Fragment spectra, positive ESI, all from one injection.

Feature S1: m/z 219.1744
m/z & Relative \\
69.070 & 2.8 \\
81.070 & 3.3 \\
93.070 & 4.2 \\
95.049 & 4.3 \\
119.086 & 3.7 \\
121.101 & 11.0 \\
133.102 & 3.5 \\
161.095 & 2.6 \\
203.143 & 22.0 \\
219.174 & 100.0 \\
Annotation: Composition C15H23O+; not identified further. (p = 1.00). Elutes at 11 s.
Chance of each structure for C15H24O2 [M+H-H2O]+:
3,5-Di-tert-butyl-4-hydroxybenzyl alcohol, CC(C)(C)c1cc(CO)cc(C(C)(C)C)c1O: 0.30
other: 0.70

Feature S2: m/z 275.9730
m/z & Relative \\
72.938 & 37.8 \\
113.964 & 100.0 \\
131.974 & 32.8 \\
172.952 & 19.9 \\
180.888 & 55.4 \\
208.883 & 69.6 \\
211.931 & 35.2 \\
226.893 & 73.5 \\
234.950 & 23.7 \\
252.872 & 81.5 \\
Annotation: Reads as inorganic or metal-containing ion. (p = 0.80). Elutes at 61 s.

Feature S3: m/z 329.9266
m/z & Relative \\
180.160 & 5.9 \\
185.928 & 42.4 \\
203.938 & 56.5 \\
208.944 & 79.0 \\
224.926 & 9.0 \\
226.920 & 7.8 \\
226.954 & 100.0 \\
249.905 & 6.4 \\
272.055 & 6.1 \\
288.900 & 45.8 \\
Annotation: Reads as inorganic or metal-containing ion. (p = 0.80). Elutes at 64 s.

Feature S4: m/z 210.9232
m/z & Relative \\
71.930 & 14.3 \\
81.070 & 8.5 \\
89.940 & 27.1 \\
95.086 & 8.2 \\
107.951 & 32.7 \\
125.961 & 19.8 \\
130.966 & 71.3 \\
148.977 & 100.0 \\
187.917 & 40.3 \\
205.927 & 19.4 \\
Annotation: Reads as inorganic or metal-containing ion. (p = 0.80). Elutes at 70 s.

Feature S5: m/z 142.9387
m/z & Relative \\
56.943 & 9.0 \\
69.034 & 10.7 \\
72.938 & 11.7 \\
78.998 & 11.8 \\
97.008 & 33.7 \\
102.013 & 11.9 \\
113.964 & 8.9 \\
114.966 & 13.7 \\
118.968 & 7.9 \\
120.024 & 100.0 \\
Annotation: No annotation. Elutes at 71 s.

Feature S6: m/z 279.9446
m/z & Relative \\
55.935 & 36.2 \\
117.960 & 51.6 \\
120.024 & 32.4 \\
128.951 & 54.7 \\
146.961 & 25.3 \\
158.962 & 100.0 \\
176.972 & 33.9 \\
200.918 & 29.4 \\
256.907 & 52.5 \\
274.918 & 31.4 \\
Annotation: Reads as inorganic or metal-containing ion. (p = 0.80). Elutes at 73 s.

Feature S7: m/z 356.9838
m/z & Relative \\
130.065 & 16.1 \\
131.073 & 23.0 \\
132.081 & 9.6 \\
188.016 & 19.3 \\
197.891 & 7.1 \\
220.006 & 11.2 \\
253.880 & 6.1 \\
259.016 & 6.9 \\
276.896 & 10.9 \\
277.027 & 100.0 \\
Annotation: Probably not a sample metabolite as such: iron adduct ion, FeC11H13N2O6S+. (p = 0.57). Elutes at 76 s.

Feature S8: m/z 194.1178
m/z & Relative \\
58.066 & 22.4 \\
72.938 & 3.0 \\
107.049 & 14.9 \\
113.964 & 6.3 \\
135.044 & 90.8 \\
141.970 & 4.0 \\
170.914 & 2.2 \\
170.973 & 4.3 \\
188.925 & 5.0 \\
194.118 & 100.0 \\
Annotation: Neutral losses: C3H9N to 135.044. Assigned ions: 135.044 C8H7O2+, 107.049 C7H7O+, 58.066 C3H8N+. [M]+ of C11H16NO2; a weak lead is (4-carboxyphenyl)methyl-trimethylazanium, C[N+](C)(C)Cc1ccc(C(=O)O)cc1 or something close to it. (p = 0.52). Elutes at 84 s.
Chance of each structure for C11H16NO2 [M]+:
(4-carboxyphenyl)methyl-trimethylazanium, C[N+](C)(C)Cc1ccc(C(=O)O)cc1: 0.47
(3-carboxyphenyl)methyl-trimethylazanium, C[N+](C)(C)Cc1cccc(C(=O)O)c1: 0.06
other: 0.47

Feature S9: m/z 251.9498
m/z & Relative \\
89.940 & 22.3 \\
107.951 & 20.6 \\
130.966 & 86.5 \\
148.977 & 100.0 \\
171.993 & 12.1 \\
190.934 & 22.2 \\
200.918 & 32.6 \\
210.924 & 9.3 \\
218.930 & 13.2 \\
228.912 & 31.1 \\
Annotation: Reads as inorganic or metal-containing ion. (p = 0.80). Elutes at 174 s.

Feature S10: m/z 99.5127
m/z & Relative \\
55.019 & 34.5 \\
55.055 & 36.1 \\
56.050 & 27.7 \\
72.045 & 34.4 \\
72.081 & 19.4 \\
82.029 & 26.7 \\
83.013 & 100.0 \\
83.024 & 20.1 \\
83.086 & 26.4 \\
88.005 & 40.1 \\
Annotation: Unassigned. Elutes at 220 s.

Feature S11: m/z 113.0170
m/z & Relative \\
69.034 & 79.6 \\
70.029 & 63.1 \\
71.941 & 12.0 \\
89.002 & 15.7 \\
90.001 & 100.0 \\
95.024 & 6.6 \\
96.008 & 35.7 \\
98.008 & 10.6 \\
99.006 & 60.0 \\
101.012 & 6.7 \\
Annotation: Not annotated. Elutes at 220 s.

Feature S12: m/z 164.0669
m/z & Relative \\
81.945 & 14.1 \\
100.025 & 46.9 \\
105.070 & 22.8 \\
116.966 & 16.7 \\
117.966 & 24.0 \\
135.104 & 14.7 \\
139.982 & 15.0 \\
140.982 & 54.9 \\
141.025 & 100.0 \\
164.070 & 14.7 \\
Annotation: Small ions: 105.070 C8H9+. Elutes at 233 s.

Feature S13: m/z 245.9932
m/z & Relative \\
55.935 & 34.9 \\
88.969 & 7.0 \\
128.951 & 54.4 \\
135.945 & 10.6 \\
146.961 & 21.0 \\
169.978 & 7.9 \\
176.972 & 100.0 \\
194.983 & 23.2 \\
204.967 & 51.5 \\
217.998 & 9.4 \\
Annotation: Reads as inorganic or metal-containing ion. (p = 0.80). Elutes at 268 s.

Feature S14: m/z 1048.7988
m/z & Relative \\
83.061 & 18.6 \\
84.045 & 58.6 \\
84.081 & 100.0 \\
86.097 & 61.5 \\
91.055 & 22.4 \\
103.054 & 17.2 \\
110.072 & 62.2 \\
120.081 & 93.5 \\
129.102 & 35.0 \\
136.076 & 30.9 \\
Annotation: Small ions: 136.076 C8H10NO+, 120.081 C8H10N+, 110.072 C5H8N3+, 91.055 C7H7+, 86.097 C5H12N+, 84.081 C5H10N+, 84.045 C4H6NO+, 83.061 C4H7N2+. Elutes at 285 s.

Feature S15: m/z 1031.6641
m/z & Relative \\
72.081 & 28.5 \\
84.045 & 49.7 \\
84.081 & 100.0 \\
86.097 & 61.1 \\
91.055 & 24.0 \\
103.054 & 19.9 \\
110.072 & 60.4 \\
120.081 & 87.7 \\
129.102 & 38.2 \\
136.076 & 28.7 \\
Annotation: Small ions: 120.081 C8H10N+, 110.072 C5H8N3+, 103.054 C8H7+, 91.055 C7H7+, 86.097 C5H12N+, 84.081 C5H10N+, 84.045 C4H6NO+, 72.081 C4H10N+. Elutes at 295 s.

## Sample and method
Instrument: Q Exactive
This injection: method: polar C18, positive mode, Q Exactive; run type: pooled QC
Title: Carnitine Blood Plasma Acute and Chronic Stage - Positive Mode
Keywords: Mice, carnitine, positive polarity, blood, serum, Polar C-18 Column
